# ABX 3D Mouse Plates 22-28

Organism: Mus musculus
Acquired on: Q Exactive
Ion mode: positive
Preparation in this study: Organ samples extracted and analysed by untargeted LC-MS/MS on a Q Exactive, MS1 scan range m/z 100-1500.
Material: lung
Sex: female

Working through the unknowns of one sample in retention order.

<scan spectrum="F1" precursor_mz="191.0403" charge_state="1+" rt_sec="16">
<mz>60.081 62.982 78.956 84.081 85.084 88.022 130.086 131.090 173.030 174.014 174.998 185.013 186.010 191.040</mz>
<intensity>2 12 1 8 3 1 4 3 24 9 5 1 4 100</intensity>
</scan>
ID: Precursor loses NH3 to 174.014, H2O to 173.030.

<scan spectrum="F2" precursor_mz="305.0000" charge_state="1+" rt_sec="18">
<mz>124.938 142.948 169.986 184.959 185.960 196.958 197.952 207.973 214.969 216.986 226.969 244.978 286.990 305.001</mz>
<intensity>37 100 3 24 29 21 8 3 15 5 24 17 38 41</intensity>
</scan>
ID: Likely inorganic or metal-containing ion. Estimated probability 0.80.

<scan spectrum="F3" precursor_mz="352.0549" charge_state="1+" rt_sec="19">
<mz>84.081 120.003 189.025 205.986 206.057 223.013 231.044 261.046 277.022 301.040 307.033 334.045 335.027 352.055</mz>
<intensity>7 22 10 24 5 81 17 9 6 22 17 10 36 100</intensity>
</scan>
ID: Precursor loses H2O to 334.045, CH3NO to 307.033, C5H7NO3 to 223.013. By mass alone: 84.081 C5H10N+.

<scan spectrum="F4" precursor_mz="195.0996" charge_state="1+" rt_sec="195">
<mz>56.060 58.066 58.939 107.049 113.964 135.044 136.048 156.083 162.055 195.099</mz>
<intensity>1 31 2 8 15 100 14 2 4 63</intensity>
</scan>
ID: By mass alone: 58.066 C3H8N+.

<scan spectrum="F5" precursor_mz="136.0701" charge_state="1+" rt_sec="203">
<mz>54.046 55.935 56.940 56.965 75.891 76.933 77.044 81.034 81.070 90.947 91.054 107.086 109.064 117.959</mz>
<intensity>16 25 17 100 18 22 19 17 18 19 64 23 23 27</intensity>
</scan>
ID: No confident match or formula.

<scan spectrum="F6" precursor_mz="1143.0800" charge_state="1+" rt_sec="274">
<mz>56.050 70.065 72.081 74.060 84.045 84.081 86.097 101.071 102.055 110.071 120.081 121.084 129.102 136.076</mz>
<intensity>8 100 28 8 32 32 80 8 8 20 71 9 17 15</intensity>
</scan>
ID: By mass alone: 129.102 C6H13N2O+, 120.081 C8H10N+, 110.071 C5H8N3+, 86.097 C5H12N+, 84.081 C5H10N+, 84.045 C4H6NO+, 72.081 C4H10N+, 70.065 C4H8N+. Possible markers: 120.081 (phenylalanine immonium), 110.071 (histidine immonium), 86.097 (leucine or isoleucine immonium).

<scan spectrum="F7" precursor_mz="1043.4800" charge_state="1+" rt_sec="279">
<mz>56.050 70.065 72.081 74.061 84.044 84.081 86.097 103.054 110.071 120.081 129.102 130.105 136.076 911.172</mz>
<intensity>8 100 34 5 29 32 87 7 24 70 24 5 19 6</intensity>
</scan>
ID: By mass alone: 129.102 C6H13N2O+, 120.081 C8H10N+, 110.071 C5H8N3+, 86.097 C5H12N+, 84.081 C5H10N+, 84.044 C4H6NO+, 72.081 C4H10N+, 70.065 C4H8N+. Possible markers: 120.081 (phenylalanine immonium), 110.071 (histidine immonium), 86.097 (leucine or isoleucine immonium).

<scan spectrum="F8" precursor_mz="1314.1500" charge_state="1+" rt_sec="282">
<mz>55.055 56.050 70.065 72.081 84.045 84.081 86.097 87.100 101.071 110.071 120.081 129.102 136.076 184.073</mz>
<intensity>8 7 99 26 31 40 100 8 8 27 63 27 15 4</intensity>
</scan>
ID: By mass alone: 129.102 C6H13N2O+, 120.081 C8H10N+, 110.071 C5H8N3+, 86.097 C5H12N+, 84.081 C5H10N+, 84.045 C4H6NO+, 72.081 C4H10N+, 70.065 C4H8N+. Possible markers: 120.081 (phenylalanine immonium), 110.071 (histidine immonium), 84.081 (lysine or pipecolate immonium).

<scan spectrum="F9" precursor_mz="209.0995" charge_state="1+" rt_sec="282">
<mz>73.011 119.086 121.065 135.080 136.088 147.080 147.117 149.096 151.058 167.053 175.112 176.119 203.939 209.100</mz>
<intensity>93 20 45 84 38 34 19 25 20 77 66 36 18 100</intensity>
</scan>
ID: Precursor loses H2S to 175.112, C3H6 to 167.053. Peaks explained: 167.053 C9H11OS+, 135.080 C9H11O+, 73.011 C3H5S+. Likely formula C12H16OS ([M+H]+, ion C12H17OS+). Estimated probability 0.74.

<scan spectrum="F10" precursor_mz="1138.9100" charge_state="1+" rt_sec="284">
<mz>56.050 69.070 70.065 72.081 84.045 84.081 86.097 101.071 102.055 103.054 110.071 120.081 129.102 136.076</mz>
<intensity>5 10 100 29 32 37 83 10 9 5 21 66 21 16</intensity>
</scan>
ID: By mass alone: 129.102 C6H13N2O+, 120.081 C8H10N+, 110.071 C5H8N3+, 86.097 C5H12N+, 84.081 C5H10N+, 84.045 C4H6NO+, 72.081 C4H10N+, 70.065 C4H8N+. Possible markers: 120.081 (phenylalanine immonium), 110.071 (histidine immonium), 86.097 (leucine or isoleucine immonium).

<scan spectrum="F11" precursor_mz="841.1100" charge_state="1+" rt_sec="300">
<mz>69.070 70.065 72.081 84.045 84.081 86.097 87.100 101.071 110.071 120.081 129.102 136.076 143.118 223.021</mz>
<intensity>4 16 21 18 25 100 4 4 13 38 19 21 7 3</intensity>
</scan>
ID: By mass alone: 136.076 C8H10NO+, 129.102 C6H13N2O+, 120.081 C8H10N+, 86.097 C5H12N+, 84.081 C5H10N+, 84.045 C4H6NO+, 72.081 C4H10N+, 70.065 C4H8N+. Possible markers: 136.076 (tyrosine immonium), 120.081 (phenylalanine immonium), 86.097 (leucine or isoleucine immonium).

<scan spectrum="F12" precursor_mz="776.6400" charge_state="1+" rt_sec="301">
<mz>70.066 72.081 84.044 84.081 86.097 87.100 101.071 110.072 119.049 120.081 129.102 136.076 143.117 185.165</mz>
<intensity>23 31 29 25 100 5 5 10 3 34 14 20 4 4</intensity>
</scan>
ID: By mass alone: 136.076 C8H10NO+, 129.102 C6H13N2O+, 120.081 C8H10N+, 86.097 C5H12N+, 84.081 C5H10N+, 84.044 C4H6NO+, 72.081 C4H10N+, 70.066 C4H8N+. Possible markers: 136.076 (tyrosine immonium), 120.081 (phenylalanine immonium), 86.097 (leucine or isoleucine immonium).

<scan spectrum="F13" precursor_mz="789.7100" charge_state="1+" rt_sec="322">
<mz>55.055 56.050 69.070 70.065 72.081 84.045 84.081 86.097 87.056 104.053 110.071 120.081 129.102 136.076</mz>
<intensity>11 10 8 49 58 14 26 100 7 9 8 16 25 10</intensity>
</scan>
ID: By mass alone: 129.102 C6H13N2O+, 120.081 C8H10N+, 86.097 C5H12N+, 84.081 C5H10N+, 84.045 C4H6NO+, 72.081 C4H10N+, 70.065 C4H8N+, 55.055 C4H7+. Possible markers: 120.081 (phenylalanine immonium), 86.097 (leucine or isoleucine immonium), 84.081 (lysine or pipecolate immonium).

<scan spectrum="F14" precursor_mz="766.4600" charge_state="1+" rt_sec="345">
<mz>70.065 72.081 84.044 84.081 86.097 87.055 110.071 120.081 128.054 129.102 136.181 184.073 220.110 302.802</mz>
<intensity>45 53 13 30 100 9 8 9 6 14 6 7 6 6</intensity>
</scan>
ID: By mass alone: 129.102 C6H13N2O+, 120.081 C8H10N+, 87.055 C3H7N2O+, 86.097 C5H12N+, 84.081 C5H10N+, 84.044 C4H6NO+, 72.081 C4H10N+, 70.065 C4H8N+. Possible markers: 84.081 (lysine or pipecolate immonium), 70.065 (proline immonium).

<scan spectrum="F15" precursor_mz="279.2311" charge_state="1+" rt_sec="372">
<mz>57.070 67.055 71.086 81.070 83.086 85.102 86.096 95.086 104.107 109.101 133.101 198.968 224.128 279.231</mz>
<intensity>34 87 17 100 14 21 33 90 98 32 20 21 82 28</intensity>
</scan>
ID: By mass alone: 133.101 C10H13+, 109.101 C8H13+, 95.086 C7H11+, 86.096 C5H12N+, 85.102 C6H13+, 81.070 C6H9+, 67.055 C5H7+, 57.070 C4H9+. Possible markers: 86.096 (leucine or isoleucine immonium).
